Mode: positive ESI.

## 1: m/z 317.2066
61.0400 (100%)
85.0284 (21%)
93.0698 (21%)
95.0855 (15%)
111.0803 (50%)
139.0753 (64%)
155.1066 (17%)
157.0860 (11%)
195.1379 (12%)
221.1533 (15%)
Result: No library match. Tentative formulas, best first: C15H29N2O5+ (100% of fragment height). If right, neutral C15H28N2O5, [M+H]+. If C15H29N2O5+: peaks explained: 221.1533 C14H21O2+, 195.1379 C12H19O2+, 157.0860 C8H13O3+, 155.1066 C9H15O2+, 139.0753 C8H11O2+, 111.0803 C7H11O+, 95.0855 C7H11+, 93.0698 C7H9+, 85.0284 C4H5O2+. Eluted at 214 s.

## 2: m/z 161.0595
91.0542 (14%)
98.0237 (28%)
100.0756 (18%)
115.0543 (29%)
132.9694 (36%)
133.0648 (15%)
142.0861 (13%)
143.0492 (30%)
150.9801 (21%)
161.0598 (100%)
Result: Best ion formula, uncertain: C10H9O2+. Eluted at 226 s.

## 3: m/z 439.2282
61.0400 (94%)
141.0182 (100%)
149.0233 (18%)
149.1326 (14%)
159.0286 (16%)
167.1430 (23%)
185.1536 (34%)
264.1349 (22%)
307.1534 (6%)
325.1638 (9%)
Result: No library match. No confident formula. Fragments with one fitting formula: 167.1430 C11H19O+, 149.1326 C11H17+. Eluted at 207 s.

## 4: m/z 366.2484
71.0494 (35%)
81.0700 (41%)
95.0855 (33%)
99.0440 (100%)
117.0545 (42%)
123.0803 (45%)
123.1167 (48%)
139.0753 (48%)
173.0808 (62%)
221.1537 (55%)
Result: Best ion formula, uncertain: C17H36NO7+. Confidence 0.57. Eluted at 204 s.
Ranked candidates for C17H32O7 [M+NH4]+: 0.08 bhas#18, CC(CCCCCCC(O)CC(=O)O)OC1OC(C)C(O)CC1O; 0.03 bhos#18, CC1OC(OCCCCCCCCC(O)CC(=O)O)C(O)CC1O; 0.89 other
Peak formulas, by exact mass: 221.1537 = C14H21O2+; 173.0808 = C8H13O4+; 139.0753 = C8H11O2+; 123.1167 = C9H15+; 123.0803 = C8H11O+; 117.0545 = C5H9O3+; 99.0440 = C5H7O2+; 95.0855 = C7H11+; 81.0700 = C6H9+; 71.0494 = C4H7O+

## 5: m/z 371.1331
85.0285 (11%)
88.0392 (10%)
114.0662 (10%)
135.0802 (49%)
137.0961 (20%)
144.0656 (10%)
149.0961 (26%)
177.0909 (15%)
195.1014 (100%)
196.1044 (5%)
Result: Likely formula C17H22O9 ([M+H]+, ion C17H23O9+). Confidence 0.86. Eluted at 183 s.
Peak formulas, by exact mass: 195.1014 = C11H15O3+; 177.0909 = C11H13O2+; 149.0961 = C10H13O+; 137.0961 = C9H13O+; 135.0802 = C9H11O+; 85.0285 = C4H5O2+

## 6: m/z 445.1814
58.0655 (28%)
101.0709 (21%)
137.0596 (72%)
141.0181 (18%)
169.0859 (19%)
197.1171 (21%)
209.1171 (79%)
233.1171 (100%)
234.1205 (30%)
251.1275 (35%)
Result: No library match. Tentative formulas, best first: C19H29N2O10+ (100% of fragment height). If C19H29N2O10+: assigned ions: 251.1275 C14H19O4+, 233.1171 C14H17O3+, 209.1171 C12H17O3+, 197.1171 C11H17O3+, 169.0859 C9H13O3+, 141.0181 C6H5O4+, 137.0596 C8H9O2+, 101.0709 C4H9N2O+, 58.0655 C3H8N+. Eluted at 192 s.

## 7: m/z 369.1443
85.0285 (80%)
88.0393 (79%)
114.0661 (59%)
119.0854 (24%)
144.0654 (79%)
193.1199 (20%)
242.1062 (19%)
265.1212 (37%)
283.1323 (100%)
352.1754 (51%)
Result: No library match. No confident formula. Fragments with one fitting formula: 144.0654 C6H10NO3+, 119.0854 C9H11+, 114.0661 C4H8N3O+, 88.0393 C3H6NO2+, 85.0285 C4H5O2+. Eluted at 191 s.

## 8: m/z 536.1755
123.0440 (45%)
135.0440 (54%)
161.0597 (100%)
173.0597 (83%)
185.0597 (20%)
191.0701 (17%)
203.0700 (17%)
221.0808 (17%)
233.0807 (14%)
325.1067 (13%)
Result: [M+NH4]+ of C25H26O12; a weak lead is O=C(O)C1OC(Oc2ccc(C3OCC4C(c5ccc6c(c5)OCO6)OCC34)cc2O)C(O)C(O)C1O or something close to it. Class: Lignan glycosides. Confidence 0.52. Eluted at 226 s.
Ranked candidates for C25H26O12 [M+NH4]+: 0.39 O=C(O)C1OC(Oc2ccc(C3OCC4C(c5ccc6c(c5)OCO6)OCC34)cc2O)C(O)C(O)C1O; 0.24 O=C(O)C1OC(Oc2cc(C3OCC4C(c5ccc6c(c5)OCO6)OCC34)ccc2O)C(O)C(O)C1O; 0.37 other
Peak formulas, by exact mass: 325.1067 = C19H17O5+; 233.0807 = C13H13O4+; 221.0808 = C12H13O4+; 203.0700 = C12H11O3+; 191.0701 = C11H11O3+; 185.0597 = C12H9O2+; 173.0597 = C11H9O2+; 161.0597 = C10H9O2+; 135.0440 = C8H7O2+; 123.0440 = C7H7O2+

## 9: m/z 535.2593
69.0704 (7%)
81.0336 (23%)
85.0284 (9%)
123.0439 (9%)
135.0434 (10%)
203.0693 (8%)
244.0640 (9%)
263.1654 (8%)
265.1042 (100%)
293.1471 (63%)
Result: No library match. No confident formula. Fragments with one fitting formula: 123.0439 C7H7O2+, 85.0284 C4H5O2+, 81.0336 C5H5O+, 69.0704 C5H9+. Eluted at 192 s.

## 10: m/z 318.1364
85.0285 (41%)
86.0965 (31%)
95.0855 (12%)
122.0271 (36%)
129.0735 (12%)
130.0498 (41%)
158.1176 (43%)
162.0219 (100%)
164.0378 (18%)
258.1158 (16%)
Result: Best ion formula, uncertain: C14H24NO5S+. Another ion of the same compound would help confirm this. Confidence 0.59. Eluted at 206 s.
Peak formulas, by exact mass: 258.1158 = C12H20NO3S+; 164.0378 = C5H10NO3S+; 162.0219 = C5H8NO3S+; 158.1176 = C8H16NO2+; 130.0498 = C5H8NO3+; 129.0735 = C7H13S+; 122.0271 = C3H8NO2S+; 95.0855 = C7H11+; 86.0965 = C5H12N+; 85.0285 = C4H5O2+

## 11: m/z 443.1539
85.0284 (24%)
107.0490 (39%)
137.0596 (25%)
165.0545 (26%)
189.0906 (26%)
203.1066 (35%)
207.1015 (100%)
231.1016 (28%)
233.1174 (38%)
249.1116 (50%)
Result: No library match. No confident formula. Fragments with one fitting formula: 107.0490 C7H7O+, 85.0284 C4H5O2+. Eluted at 196 s.

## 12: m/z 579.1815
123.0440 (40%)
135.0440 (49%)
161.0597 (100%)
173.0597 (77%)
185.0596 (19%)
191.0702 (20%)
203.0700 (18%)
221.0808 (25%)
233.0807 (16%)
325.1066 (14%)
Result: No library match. Tentative formulas, best first: C26H31N2O13+ (100% of fragment height). If C26H31N2O13+: fragments: 325.1066 C19H17O5+, 233.0807 C13H13O4+, 221.0808 C12H13O4+, 203.0700 C12H11O3+, 191.0702 C11H11O3+, 185.0596 C12H9O2+, 173.0597 C11H9O2+, 161.0597 C10H9O2+, 135.0440 C8H7O2+, 123.0440 C7H7O2+. Eluted at 225 s.

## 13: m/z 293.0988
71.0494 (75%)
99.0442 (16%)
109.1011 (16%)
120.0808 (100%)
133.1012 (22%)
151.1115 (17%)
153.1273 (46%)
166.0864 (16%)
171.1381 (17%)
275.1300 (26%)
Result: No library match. Tentative formulas, best first: C11H21N2O3S2+ (83% of fragment height); C10H17N2O8+ (70% of fragment height). If right, neutral C11H20N2O3S2, [M+H]+. If C11H21N2O3S2+: assigned ions: 171.1381 C10H19O2+, 166.0864 C9H12NO2+, 153.1273 C10H17O+, 151.1115 C10H15O+, 133.1012 C10H13+, 120.0808 C8H10N+, 109.1011 C8H13+, 99.0442 C5H7O2+, 71.0494 C4H7O+. Eluted at 186 s.

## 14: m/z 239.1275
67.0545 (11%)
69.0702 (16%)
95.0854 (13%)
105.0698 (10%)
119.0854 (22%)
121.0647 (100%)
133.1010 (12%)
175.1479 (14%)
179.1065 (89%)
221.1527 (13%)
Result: Likely formula C13H18O4 ([M+H]+, ion C13H19O4+). Confidence 0.79. Eluted at 215 s.
Peak formulas, by exact mass: 179.1065 = C11H15O2+; 133.1010 = C10H13+; 121.0647 = C8H9O+; 119.0854 = C9H11+; 105.0698 = C8H9+; 95.0854 = C7H11+; 69.0702 = C5H9+; 67.0545 = C5H7+

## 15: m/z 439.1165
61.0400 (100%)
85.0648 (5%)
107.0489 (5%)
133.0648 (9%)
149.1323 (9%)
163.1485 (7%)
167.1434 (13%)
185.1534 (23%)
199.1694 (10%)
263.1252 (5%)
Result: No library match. Tentative formulas, best first: C19H23N2O8S+ (96% of fragment height). If right, neutral C19H22N2O8S, [M+H]+. If C19H23N2O8S+: fragment formulas: 167.1434 C11H19O+, 163.1485 C12H19+, 149.1323 C11H17+, 133.0648 C9H9O+, 107.0489 C7H7O+, 85.0648 C5H9O+. Eluted at 221 s.

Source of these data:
Source: Homo sapiens
Mass spectrometer: Q Exactive
Sample metadata: method: C18 RP-UHPLC, positive mode, Q Exactive; material: urine
Study: IIN - Seed Urine Data
Accession: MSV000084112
